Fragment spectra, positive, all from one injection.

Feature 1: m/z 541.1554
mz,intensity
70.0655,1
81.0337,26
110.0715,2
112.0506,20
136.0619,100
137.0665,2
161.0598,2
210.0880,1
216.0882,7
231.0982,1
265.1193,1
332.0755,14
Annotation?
Tentatively dApdC, Nc1ccn(C2CC(O)C(COP(=O)(O)OC3CC(n4cnc5c(N)ncnc54)OC3CO)O2)c(=O)n1 or a related isomer (C19H25N8O9P, [M+H]+). Class: Pyrimidine nucleotides. Estimated probability 0.52. It comes off at 0.3 min.
Peak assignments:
  m/z 216.0882 C10H10N5O+
  m/z 136.0619 C5H6N5+
  m/z 112.0506 C4H6N3O+
  m/z 81.0337 C5H5O+
Chance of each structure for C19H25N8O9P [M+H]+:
  dCpdA, N=c1ccn(C2CC(OP(=O)(O)OCC3OC(n4cnc5c(N)ncnc54)CC3O)C(CO)O2)c(O)n1: 0.18
  dApdC, Nc1ccn(C2CC(O)C(COP(=O)(O)OC3CC(n4cnc5c(N)ncnc54)OC3CO)O2)c(=O)n1: 0.04
  none of these: 0.78

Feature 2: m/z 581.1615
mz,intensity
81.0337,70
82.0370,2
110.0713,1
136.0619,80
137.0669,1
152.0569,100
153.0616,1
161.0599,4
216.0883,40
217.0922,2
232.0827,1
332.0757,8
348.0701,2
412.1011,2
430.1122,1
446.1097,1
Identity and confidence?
Tentatively Nc1nc2c(ncn2C2CC(O)C(COP(=O)(O)OCC3OC(n4cnc5c(N)ncnc54)CC3O)O2)c(=O)[nH]1 or a related isomer (C20H25N10O9P, [M+H]+). Estimated probability 0.51. It comes off at 0.4 min.
Peak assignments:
  m/z 216.0883 C10H10N5O+
  m/z 161.0599 C10H9O2+
  m/z 152.0569 C5H6N5O+
  m/z 136.0619 C5H6N5+
  m/z 81.0337 C5H5O+
Chance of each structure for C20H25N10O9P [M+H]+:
  Nc1nc2c(ncn2C2CC(O)C(COP(=O)(O)OC3CC(n4cnc5c(N)ncnc54)OC3CO)O2)c(=O)[nH]1: 0.25
  Nc1nc2c(ncn2C2CC(O)C(COP(=O)(O)OCC3OC(n4cnc5c(N)ncnc54)CC3O)O2)c(=O)[nH]1: 0.20
  Nc1nc2c(ncn2C2CC(OP(=O)(O)OCC3OC(n4cnc5c(N)ncnc54)CC3O)C(CO)O2)c(=O)[nH]1: 0.06
  Nc1nc2c(ncn2C2OC(CO)CC2OP(=O)(O)OCC2OC(n3cnc4c(N)ncnc43)CC2O)c(=O)[nH]1: 0.04
  none of these: 0.45

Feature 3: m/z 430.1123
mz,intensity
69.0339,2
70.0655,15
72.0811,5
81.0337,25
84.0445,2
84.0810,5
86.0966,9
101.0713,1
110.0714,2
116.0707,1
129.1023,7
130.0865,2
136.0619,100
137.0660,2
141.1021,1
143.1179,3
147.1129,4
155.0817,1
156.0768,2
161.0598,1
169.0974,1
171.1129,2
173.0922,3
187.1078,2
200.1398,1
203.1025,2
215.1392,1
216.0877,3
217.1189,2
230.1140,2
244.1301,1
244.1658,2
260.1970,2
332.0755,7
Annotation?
Tentative composition C15H21N5O8P+. Estimated probability 0.70. It comes off at 0.4 min.
Peak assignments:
  m/z 332.0755 C10H15N5O6P+ loss of C5H6O2
  m/z 147.1129 C6H15N2O2+
  m/z 136.0619 C5H6N5+
  m/z 86.0966 C5H12N+
  m/z 84.0810 C5H10N+
  m/z 81.0337 C5H5O+
  m/z 72.0811 C4H10N+
  m/z 70.0655 C4H8N+

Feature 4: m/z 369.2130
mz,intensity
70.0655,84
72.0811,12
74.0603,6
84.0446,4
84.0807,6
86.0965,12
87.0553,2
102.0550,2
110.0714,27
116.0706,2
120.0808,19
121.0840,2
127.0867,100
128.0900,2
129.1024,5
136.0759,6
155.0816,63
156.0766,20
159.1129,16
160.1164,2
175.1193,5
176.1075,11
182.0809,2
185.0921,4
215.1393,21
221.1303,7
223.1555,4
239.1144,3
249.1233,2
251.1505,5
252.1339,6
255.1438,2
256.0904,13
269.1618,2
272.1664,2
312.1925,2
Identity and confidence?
Formula candidates: C17H29N4O5+ (92% of fragment height). Top candidate: [M+H]+ of C17H28N4O5. If C17H29N4O5+: main product ions: 252.1339 C12H18N3O3+, 251.1505 C12H19N4O2+, 215.1393 C10H19N2O3+, 185.0921 C8H13N2O3+, 176.1075 C11H14NO+, 175.1193 C6H15N4O2+, 159.1129 C7H15N2O2+, 156.0766 C6H10N3O2+, 155.0816 C7H11N2O2+, 136.0759 C8H10NO+, 127.0867 C6H11N2O+, 120.0808 C8H10N+, 110.0714 C5H8N3+, 86.0965 C5H12N+, 84.0807 C5H10N+, 84.0446 C4H6NO+, 74.0603 C3H8NO+, 72.0811 C4H10N+, 70.0655 C4H8N+. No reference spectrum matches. It comes off at 0.8 min.

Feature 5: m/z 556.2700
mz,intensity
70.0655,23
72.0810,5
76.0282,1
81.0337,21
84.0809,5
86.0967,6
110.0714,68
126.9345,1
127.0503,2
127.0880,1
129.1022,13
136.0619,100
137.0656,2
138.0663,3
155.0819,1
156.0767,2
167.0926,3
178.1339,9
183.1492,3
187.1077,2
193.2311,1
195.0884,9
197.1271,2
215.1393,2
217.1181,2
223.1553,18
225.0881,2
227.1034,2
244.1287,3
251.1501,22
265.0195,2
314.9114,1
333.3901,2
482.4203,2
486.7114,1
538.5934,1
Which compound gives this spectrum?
Low-mass fragments fit 136.0619 C5H6N5+, 110.0714 C5H8N3+, 86.0967 C5H12N+, 81.0337 C5H5O+, 70.0655 C4H8N+. Possible markers: 136.0619 (protonated adenine), 110.0714 (histidine immonium), 70.0655 (proline immonium). Formula: undetermined. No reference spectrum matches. It comes off at 0.9 min.

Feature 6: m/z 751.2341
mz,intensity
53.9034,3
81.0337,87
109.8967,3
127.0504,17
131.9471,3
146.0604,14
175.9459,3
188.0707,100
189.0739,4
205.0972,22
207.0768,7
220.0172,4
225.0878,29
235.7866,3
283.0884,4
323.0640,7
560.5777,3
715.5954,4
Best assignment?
Low-mass fragments fit 127.0504 C5H7N2O2+, 81.0337 C5H5O+. Formula candidates: C37H39N2O15+ (73% of fragment height). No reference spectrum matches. It comes off at 0.9 min.

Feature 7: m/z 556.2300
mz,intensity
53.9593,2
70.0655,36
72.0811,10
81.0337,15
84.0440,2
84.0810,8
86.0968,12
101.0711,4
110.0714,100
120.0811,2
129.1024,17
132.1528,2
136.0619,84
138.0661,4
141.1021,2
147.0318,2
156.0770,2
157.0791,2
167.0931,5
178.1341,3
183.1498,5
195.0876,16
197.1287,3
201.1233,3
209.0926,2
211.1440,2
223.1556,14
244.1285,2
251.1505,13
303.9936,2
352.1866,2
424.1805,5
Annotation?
Low-mass fragments fit 136.0619 C5H6N5+, 110.0714 C5H8N3+, 86.0968 C5H12N+, 84.0810 C5H10N+, 81.0337 C5H5O+, 72.0811 C4H10N+, 70.0655 C4H8N+. Possible markers: 136.0619 (protonated adenine), 110.0714 (histidine immonium), 70.0655 (proline immonium). Formula: undetermined. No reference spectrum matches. It comes off at 0.9 min.

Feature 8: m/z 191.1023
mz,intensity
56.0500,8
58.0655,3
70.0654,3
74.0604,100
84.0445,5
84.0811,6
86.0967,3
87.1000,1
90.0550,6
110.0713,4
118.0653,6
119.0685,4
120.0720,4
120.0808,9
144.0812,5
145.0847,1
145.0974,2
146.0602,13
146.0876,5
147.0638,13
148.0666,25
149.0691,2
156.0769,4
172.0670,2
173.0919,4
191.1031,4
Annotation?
Tentative composition C7H15N2O4+. Another ion of the same compound would help confirm this. Estimated probability 0.81. It comes off at 1.0 min.
Peak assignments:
  m/z 191.1031 C7H15N2O4+ precursor
  m/z 173.0919 C7H13N2O3+ loss of H2O
  m/z 90.0550 C3H8NO2+ loss of C4H7NO2
  m/z 84.0811 C5H10N+ loss of C2H5NO4
  m/z 84.0445 C4H6NO+ loss of C3H9NO3
  m/z 74.0604 C3H8NO+ loss of C4H7NO3
  m/z 56.0500 C3H6N+ loss of C4H9NO4

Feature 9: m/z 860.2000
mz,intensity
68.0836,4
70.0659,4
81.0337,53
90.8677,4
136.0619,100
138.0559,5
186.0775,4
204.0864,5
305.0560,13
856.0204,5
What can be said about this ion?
Tentatively Cc1cn(C2CC(O)C(COP(=O)(O)OC3CC(n4cc(C)c(=O)[nH]c4=O)OC3COP(=O)(O)OC3CC(n4cnc5c(N)ncnc54)OC3CO)O2)c(=O)[nH]c1=O or a related isomer (C30H39N9O17P2, [M+H]+). Estimated probability 0.51. It comes off at 1.0 min.
Peak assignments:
  m/z 138.0559 C7H8NO2+
  m/z 136.0619 C5H6N5+
  m/z 81.0337 C5H5O+
Chance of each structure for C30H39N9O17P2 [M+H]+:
  Cc1cn(C2CC(O)C(COP(=O)(O)OC3CC(n4cc(C)c(=O)[nH]c4=O)OC3COP(=O)(O)OC3CC(n4cnc5c(N)ncnc54)OC3CO)O2)c(=O)[nH]c1=O: 0.23
  Cc1cn(C2CC(OP(=O)(O)OCC3OC(n4cc(C)c(=O)[nH]c4=O)CC3OP(=O)(O)OCC3OC(n4cnc5c(N)ncnc54)CC3O)C(CO)O2)c(=O)[nH]c1=O: 0.18
  Cc1cn(C2CC(O)C(COP(=O)(O)OC3CC(n4cnc5c(N)ncnc54)OC3COP(=O)(O)OC3CC(n4cc(C)c(=O)[nH]c4=O)OC3CO)O2)c(=O)[nH]c1=O: 0.16
  none of these: 0.43

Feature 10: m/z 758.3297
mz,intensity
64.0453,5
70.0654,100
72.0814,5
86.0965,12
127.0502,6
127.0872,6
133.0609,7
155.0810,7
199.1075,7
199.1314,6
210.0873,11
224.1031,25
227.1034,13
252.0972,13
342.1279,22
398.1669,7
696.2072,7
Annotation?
Low-mass fragments fit 127.0872 C6H11N2O+, 127.0502 C5H7N2O2+, 86.0965 C5H12N+, 72.0814 C4H10N+, 70.0654 C4H8N+. Possible markers: 70.0654 (proline immonium). Formula candidates: C29H52N5O18+ (92% of fragment height). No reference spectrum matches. It comes off at 1.1 min.

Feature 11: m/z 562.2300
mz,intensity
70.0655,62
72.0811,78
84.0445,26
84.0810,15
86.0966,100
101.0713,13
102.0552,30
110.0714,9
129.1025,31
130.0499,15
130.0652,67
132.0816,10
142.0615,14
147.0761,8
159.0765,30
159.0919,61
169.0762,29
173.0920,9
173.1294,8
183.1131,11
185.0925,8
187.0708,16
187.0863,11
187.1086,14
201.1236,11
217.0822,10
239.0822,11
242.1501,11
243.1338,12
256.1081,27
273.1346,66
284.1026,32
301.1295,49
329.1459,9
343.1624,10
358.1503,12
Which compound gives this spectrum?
Low-mass fragments fit 173.0920 C7H13N2O3+, 159.0919 C10H11N2+, 159.0765 C6H11N2O3+, 147.0761 C5H11N2O3+, 132.0816 C9H10N+, 130.0652 C9H8N+, 130.0499 C5H8NO3+, 110.0714 C5H8N3+, 102.0552 C4H8NO2+, 101.0713 C4H9N2O+, 86.0966 C5H12N+, 84.0810 C5H10N+, 84.0445 C4H6NO+, 72.0811 C4H10N+, 70.0655 C4H8N+. Possible markers: 159.0919 (tryptophan immonium), 130.0652 (indole methylene), 86.0966 (leucine or isoleucine immonium). Formula candidates: C29H32N5O7+ (100% of fragment height). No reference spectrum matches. It comes off at 1.4 min.

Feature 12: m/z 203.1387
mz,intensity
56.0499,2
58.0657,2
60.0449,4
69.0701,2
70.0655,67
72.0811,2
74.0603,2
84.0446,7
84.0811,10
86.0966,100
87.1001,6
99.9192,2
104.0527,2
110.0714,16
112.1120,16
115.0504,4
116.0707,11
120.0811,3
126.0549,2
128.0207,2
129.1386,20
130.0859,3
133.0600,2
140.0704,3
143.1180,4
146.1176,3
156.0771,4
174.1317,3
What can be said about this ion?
Ion C9H19N2O3+, likely [M+H]+ of C9H18N2O3; structure open. Class: Carboxylic acids and derivatives. Estimated probability 0.74. It comes off at 1.5 min.
Peak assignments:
  m/z 129.1386 C7H17N2+ loss of C2H2O3
  m/z 116.0707 C5H10NO2+ loss of C4H9NO
  m/z 112.1120 C7H14N+ loss of C2H5NO3
  m/z 86.0966 C5H12N+ loss of C4H7NO3
  m/z 84.0811 C5H10N+ loss of C4H9NO3
  m/z 84.0446 C4H6NO+ loss of C5H13NO2
  m/z 70.0655 C4H8N+ loss of C5H11NO3

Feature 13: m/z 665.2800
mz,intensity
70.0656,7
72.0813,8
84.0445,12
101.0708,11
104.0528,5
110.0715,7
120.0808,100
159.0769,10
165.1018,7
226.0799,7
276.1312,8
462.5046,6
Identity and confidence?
Low-mass fragments fit 159.0769 C6H11N2O3+, 120.0808 C8H10N+, 110.0715 C5H8N3+, 101.0708 C4H9N2O+, 84.0445 C4H6NO+, 72.0813 C4H10N+, 70.0656 C4H8N+. Possible markers: 120.0808 (phenylalanine immonium). Formula: undetermined. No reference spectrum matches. It comes off at 1.5 min.

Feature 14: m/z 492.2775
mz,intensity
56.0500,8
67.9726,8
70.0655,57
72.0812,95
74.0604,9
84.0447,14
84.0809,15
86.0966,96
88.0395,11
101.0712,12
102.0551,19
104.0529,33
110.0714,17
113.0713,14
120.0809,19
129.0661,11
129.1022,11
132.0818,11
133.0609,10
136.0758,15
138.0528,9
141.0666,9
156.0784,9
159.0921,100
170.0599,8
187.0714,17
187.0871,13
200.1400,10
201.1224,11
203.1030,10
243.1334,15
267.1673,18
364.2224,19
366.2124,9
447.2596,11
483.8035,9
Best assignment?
Low-mass fragments fit 159.0921 C10H11N2+, 136.0758 C8H10NO+, 129.0661 C5H9N2O2+, 120.0809 C8H10N+, 113.0713 C5H9N2O+, 110.0714 C5H8N3+, 102.0551 C4H8NO2+, 101.0712 C4H9N2O+, 88.0395 C3H6NO2+, 86.0966 C5H12N+, 84.0809 C5H10N+, 84.0447 C4H6NO+, 74.0604 C3H8NO+, 72.0812 C4H10N+, 70.0655 C4H8N+, 56.0500 C3H6N+. Possible markers: 159.0921 (tryptophan immonium), 120.0809 (phenylalanine immonium), 110.0714 (histidine immonium). Formula: undetermined. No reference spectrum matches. It comes off at 1.5 min.

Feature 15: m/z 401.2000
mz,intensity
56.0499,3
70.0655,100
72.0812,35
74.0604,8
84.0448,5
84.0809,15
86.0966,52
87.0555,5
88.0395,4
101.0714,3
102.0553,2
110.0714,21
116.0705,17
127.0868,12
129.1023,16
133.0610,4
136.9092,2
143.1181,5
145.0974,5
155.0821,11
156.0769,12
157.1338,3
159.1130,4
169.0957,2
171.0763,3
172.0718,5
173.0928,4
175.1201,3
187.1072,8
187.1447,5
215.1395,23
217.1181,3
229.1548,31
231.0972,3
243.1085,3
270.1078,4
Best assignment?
Low-mass fragments fit 156.0769 C6H10N3O2+, 155.0821 C7H11N2O2+, 127.0868 C6H11N2O+, 116.0705 C5H10NO2+, 110.0714 C5H8N3+, 87.0555 C3H7N2O+, 86.0966 C5H12N+, 84.0809 C5H10N+, 74.0604 C3H8NO+, 72.0812 C4H10N+, 70.0655 C4H8N+. Possible markers: 110.0714 (histidine immonium), 86.0966 (leucine or isoleucine immonium), 84.0809 (lysine or pipecolate immonium). Formula: undetermined. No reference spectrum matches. It comes off at 1.7 min.

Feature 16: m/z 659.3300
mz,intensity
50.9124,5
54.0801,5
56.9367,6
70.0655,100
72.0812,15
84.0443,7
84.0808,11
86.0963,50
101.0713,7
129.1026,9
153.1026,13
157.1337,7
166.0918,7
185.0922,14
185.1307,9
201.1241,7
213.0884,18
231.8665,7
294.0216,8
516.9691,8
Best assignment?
Low-mass fragments fit 157.1337 C8H17N2O+, 153.1026 C8H13N2O+, 101.0713 C4H9N2O+, 86.0963 C5H12N+, 84.0808 C5H10N+, 84.0443 C4H6NO+, 72.0812 C4H10N+, 70.0655 C4H8N+. Possible markers: 86.0963 (leucine or isoleucine immonium), 70.0655 (proline immonium). Formula: undetermined. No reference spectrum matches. It comes off at 1.9 min.

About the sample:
Organism or sample type: Mus musculus
Acquired on: Q Exactive
Study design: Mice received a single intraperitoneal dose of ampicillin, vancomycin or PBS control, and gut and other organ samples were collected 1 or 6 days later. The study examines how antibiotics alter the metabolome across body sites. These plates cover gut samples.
Extract: methanol-water (1:1)
Method: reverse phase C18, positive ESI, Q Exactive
Material: jejunum
Project: ABX 3D Mouse Plates 1-16
Repository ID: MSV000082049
